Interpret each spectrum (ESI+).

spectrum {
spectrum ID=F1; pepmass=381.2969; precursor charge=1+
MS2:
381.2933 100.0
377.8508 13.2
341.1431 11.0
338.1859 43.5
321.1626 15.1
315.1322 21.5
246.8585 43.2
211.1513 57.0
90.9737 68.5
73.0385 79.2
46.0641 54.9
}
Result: Small ions: 73.0385 C2H5N2O+, 46.0641 C2H8N+.

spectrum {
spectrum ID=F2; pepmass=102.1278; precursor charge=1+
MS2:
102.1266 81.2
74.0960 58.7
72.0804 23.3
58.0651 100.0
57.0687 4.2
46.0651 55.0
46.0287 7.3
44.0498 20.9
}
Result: Likely Triethylamine, CCN(CC)CC (C6H15N, [M+H]+). Likely class: Organonitrogen compounds.
Candidates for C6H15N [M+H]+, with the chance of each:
0.80 Triethylamine, CCN(CC)CC
0.20 none of these
Peak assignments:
44.0498 C2H6N+ (C4H10 lost)
46.0651 C2H8N+ (C4H8 lost)
57.0687 C4H9+ (C2H7N lost)
58.0651 C3H8N+ (C3H8 lost)
72.0804 C4H10N+ (C2H6 lost)
74.0960 C4H12N+ (C2H4 lost)
102.1266 C6H16N+ precursor

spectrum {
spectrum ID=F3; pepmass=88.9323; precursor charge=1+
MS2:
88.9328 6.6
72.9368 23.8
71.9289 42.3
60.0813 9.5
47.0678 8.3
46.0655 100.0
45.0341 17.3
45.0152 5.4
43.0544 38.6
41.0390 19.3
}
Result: Likely iron adduct ion: FeHO2+.

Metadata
Species: Homo sapiens
Acquired on: 6545 Q-TOF LC/MS
Project: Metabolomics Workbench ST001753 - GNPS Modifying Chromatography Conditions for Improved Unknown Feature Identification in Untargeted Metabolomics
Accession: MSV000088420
